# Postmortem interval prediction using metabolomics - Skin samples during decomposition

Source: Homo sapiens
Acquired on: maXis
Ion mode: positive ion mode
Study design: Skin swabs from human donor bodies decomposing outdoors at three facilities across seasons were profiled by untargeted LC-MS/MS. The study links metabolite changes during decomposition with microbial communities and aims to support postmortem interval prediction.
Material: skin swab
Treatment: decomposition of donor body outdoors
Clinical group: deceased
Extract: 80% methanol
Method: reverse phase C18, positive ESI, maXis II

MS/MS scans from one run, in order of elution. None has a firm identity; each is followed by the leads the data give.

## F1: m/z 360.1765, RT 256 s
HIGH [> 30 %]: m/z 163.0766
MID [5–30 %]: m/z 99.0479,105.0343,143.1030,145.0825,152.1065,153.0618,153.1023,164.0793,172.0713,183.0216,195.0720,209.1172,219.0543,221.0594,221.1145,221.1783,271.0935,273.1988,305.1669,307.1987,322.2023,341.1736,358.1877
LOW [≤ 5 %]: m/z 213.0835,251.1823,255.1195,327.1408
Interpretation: Tentatively Di(propylene glycol) dibenzoate, CC(COCC(C)OC(=O)c1ccccc1)OC(=O)c1ccccc1 or a related isomer (C20H22O5, [M+NH4]+). Confidence 0.58.
Structure candidates for C20H22O5 [M+NH4]+, most likely first: Di(propylene glycol) dibenzoate, CC(COCC(C)OC(=O)c1ccccc1)OC(=O)c1ccccc1, p=0.43; other, p=0.57
Peaks: 105.0343 C7H5O+; 152.1065 C9H14NO+; 163.0766 C10H11O2+ (loss of C10H15NO3); 209.1172 C12H17O3+ (loss of C8H9NO2); 251.1823 C19H23+ (loss of CH3NO5)

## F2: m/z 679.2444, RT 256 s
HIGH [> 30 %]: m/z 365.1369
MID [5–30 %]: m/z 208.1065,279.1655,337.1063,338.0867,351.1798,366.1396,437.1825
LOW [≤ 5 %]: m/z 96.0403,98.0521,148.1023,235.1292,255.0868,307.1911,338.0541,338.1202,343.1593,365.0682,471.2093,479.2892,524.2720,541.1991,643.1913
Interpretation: Tentative composition C35H35N8O5S+. Confidence 0.58.
Structure candidates for C35H34N8O5S [M+H]+, most likely first: [C-]#[N+]C(=Cc1cc2c(s1)-c1ccc(N(C)CCOC(=O)NCc3ccc(COc4nc(N)nc5nc[nH]c45)cc3)cc1C2(C)C)C(=O)OC, p=0.20; COC(=O)C(C#N)=Cc1cc2c(s1)-c1ccc(N(C)CCOC(=O)NCc3ccc(COc4nc(N)nc5nc[nH]c45)cc3)cc1C2(C)C, p=0.05; other, p=0.75

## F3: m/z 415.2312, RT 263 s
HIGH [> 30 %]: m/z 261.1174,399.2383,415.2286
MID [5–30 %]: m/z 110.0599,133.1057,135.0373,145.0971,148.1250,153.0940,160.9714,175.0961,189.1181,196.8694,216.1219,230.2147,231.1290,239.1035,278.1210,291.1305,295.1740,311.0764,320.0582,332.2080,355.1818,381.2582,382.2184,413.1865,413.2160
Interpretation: Tentative composition C21H35O8+. Another ion of the same compound would help confirm this. Some main peaks are unassigned, so the spectrum may be mixed.

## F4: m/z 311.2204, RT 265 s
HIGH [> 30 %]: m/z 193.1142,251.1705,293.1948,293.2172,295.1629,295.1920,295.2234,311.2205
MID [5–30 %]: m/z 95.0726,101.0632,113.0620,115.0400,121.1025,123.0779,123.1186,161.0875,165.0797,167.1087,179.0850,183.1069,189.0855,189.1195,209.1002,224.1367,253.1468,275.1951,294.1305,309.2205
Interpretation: The ion is C18H31O4+. This scan alone may not settle the call. Some main peaks are unassigned, so the spectrum may be mixed.

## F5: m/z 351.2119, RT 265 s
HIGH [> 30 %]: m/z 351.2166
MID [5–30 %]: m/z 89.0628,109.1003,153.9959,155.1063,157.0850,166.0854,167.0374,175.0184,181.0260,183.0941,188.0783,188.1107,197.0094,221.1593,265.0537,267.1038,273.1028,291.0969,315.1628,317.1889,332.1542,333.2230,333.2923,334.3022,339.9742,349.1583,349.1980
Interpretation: Tentative composition C20H31O5+. This scan alone may not settle the call.

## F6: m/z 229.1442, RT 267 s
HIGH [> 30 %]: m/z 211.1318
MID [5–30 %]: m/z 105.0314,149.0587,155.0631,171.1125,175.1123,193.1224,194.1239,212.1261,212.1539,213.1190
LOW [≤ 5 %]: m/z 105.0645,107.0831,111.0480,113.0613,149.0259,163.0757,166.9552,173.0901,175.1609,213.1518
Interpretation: The ion is C12H21O4+. This scan alone may not settle the call. Confidence 0.96.
Peaks: 149.0587 C9H9O2+ (loss of C3H12O2); 175.1123 C12H15O+ (loss of 3 H2O); 193.1224 C12H17O2+ (loss of 2 H2O); 211.1318 C12H19O3+ (loss of H2O)

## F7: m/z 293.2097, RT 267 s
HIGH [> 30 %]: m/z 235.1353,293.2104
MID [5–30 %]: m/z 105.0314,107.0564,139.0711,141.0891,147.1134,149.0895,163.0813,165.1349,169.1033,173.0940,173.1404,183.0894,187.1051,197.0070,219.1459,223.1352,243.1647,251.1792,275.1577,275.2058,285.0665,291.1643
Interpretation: The ion is C18H29O3+. This scan alone may not settle the call. Some main peaks are unassigned, so the spectrum may be mixed.

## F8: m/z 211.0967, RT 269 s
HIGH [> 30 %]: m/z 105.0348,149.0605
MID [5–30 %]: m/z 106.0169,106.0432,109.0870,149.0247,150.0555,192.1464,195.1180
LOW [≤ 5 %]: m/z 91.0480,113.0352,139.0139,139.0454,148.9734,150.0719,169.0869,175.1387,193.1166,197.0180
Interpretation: [M+H]+ of C11H14O4, probably 2-(2-Hydroxyethoxy)ethyl benzoate, O=C(OCCOCCO)c1ccccc1. Class: Benzene and substituted derivatives. This scan alone may not settle the call. Confidence 0.76.
Structure candidates for C11H14O4 [M+H]+, most likely first: 2-(2-Hydroxyethoxy)ethyl benzoate, O=C(OCCOCCO)c1ccccc1, p=0.76; other, p=0.24
Peaks: 105.0348 C7H5O+ benzoyl; 149.0247 C8H5O3+ (loss of C3H10O); 149.0605 C9H9O2+ (loss of C2H6O2); 169.0869 C9H13O3+ (loss of C2H2O)

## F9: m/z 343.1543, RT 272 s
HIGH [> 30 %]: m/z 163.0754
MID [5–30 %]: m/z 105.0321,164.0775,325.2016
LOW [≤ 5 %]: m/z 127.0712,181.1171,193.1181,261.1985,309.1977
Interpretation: [M+H]+ of C20H22O5, probably Di(propylene glycol) dibenzoate, CC(COCC(C)OC(=O)c1ccccc1)OC(=O)c1ccccc1. This scan alone may not settle the call. Confidence 0.74.
Structure candidates for C20H22O5 [M+H]+, most likely first: Di(propylene glycol) dibenzoate, CC(COCC(C)OC(=O)c1ccccc1)OC(=O)c1ccccc1, p=0.74; 2-(2-benzoyloxypropoxy)propyl benzoate, CC(COC(=O)c1ccccc1)OCC(C)OC(=O)c1ccccc1, p=0.05; other, p=0.21
Peaks: 105.0321 C7H5O+ benzoyl; 163.0754 C10H11O2+ (loss of C10H12O3)

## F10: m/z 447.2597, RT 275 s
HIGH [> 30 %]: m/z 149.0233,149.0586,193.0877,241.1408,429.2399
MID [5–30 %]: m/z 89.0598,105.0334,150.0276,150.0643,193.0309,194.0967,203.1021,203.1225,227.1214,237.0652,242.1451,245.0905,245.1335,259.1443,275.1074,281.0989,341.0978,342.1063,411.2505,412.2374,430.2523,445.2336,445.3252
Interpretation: Tentative composition C22H39O9+.
Peaks: 89.0598 C4H9O2+; 105.0334 C7H5O+; 149.0233 C8H5O3+; 149.0586 C9H9O2+; 193.0877 C11H13O3+; 245.1335 C19H17+

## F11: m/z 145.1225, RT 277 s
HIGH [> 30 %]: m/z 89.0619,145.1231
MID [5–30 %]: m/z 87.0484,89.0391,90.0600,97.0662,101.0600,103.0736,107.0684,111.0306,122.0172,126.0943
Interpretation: Tentative composition C8H17O2+.

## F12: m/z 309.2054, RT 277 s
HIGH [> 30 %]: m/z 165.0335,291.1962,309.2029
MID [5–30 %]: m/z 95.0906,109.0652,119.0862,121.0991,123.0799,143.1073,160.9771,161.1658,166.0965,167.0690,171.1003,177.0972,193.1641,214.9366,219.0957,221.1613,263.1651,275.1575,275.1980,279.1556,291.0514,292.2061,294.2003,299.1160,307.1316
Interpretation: Tentative composition C18H29O4+.

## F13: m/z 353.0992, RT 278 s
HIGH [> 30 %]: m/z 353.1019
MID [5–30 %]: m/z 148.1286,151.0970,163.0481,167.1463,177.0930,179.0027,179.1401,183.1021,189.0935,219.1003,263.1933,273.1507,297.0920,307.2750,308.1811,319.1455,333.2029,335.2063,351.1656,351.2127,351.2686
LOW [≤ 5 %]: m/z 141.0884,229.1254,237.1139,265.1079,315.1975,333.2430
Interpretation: Tentative composition C18H18NaO6+. Another ion of the same compound would help confirm this.

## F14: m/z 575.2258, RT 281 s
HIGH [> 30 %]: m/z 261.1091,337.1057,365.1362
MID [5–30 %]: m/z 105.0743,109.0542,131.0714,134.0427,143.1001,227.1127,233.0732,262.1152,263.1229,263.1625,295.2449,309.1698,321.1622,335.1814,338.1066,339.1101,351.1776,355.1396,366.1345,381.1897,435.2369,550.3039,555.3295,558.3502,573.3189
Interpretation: C31H36NaO9+; most likely C31H36O9 as [M+Na]+. No structure assigned. Confidence 0.74.
Peaks: 131.0714 C6H11O3+; 227.1127 C8H19O7+; 261.1091 C13H18NaO4+; 263.1229 C13H20NaO4+; 295.2449 C22H31+

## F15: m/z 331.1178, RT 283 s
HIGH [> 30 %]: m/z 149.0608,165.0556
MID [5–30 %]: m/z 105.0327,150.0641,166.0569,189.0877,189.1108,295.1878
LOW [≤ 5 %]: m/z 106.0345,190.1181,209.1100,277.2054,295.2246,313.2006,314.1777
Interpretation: C18H19O6+; most likely C18H18O6 as [M+H]+. No structure assigned. Class: Benzene and substituted derivatives. This scan alone may not settle the call. Confidence 0.92.
Structure candidates for C18H18O6 [M+H]+, most likely first: O=C(OCCOCCOC(=O)c1ccc(O)cc1)c1ccccc1 (in silico), p=0.07; O=C(OCCOCCOC(=O)c1ccccc1O)c1ccccc1 (in silico), p=0.04; other, p=0.89
Peaks: 105.0327 C7H5O+; 149.0608 C9H9O2+ (loss of C9H10O4); 165.0556 C9H9O3+ (loss of C9H10O3)

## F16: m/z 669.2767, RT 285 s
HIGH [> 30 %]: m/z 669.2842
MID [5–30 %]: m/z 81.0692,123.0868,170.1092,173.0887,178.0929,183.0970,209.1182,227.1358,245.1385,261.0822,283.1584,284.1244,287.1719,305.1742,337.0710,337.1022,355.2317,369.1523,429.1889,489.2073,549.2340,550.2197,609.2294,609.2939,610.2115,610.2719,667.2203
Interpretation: Formula candidates: C36H40F3N2O7+ (100% of fragment height). The first would be C36H39F3N2O7 as [M+H]+. Assuming C36H40F3N2O7+: main product ions: 610.2115 C33H31F3NO7+, 287.1719 C15H22F3N2+, 81.0692 C6H9+. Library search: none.

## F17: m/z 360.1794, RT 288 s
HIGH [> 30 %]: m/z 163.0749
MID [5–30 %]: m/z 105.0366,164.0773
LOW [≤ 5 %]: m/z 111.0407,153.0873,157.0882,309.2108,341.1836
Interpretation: Tentatively Di(propylene glycol) dibenzoate, CC(COCC(C)OC(=O)c1ccccc1)OC(=O)c1ccccc1 or a related isomer (C20H22O5, [M+NH4]+). Class: Benzene and substituted derivatives. Confidence 0.70.
Structure candidates for C20H22O5 [M+NH4]+, most likely first: Di(propylene glycol) dibenzoate, CC(COCC(C)OC(=O)c1ccccc1)OC(=O)c1ccccc1, p=0.46; 2-(2-benzoyloxypropoxy)propyl benzoate, CC(COC(=O)c1ccccc1)OCC(C)OC(=O)c1ccccc1, p=0.19; 2-(1-benzoyloxypropan-2-yloxy)propyl benzoate, CC(COC(=O)c1ccccc1)OC(C)COC(=O)c1ccccc1, p=0.09; 3-(3-benzoyloxypropoxy)propyl benzoate, O=C(OCCCOCCCOC(=O)c1ccccc1)c1ccccc1, p=0.06; other, p=0.20
Peaks: 163.0749 C10H11O2+ (loss of C10H15NO3)

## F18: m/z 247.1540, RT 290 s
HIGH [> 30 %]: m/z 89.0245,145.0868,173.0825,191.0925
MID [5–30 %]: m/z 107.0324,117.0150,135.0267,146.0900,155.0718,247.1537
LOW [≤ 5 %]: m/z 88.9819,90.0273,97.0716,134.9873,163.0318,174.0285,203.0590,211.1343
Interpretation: [M+H]+ of C12H22O5, probably dibutyl (s)-malate, CCCCOC(=O)CC(O)C(=O)OCCCC. Confidence 0.73.
Structure candidates for C12H22O5 [M+H]+, most likely first: dibutyl (s)-malate, CCCCOC(=O)CC(O)C(=O)OCCCC, p=0.73; other, p=0.27
Peaks: 89.0245 C3H5O3+ (loss of C9H18O2); 107.0324 C3H7O4+ (loss of C9H16O); 145.0868 C7H13O3+ (loss of C5H10O2); 173.0825 C8H13O4+ (loss of C4H10O); 191.0925 C8H15O5+ (loss of C4H8); 247.1537 precursor

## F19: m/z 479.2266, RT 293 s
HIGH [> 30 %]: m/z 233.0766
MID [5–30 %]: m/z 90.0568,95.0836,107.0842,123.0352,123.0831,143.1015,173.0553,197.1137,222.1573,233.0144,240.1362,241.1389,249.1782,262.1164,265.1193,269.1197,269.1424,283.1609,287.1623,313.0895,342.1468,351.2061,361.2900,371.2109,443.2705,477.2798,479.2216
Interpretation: Small ions: 90.0568 C3H8NO2+. No formula scored well. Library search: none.
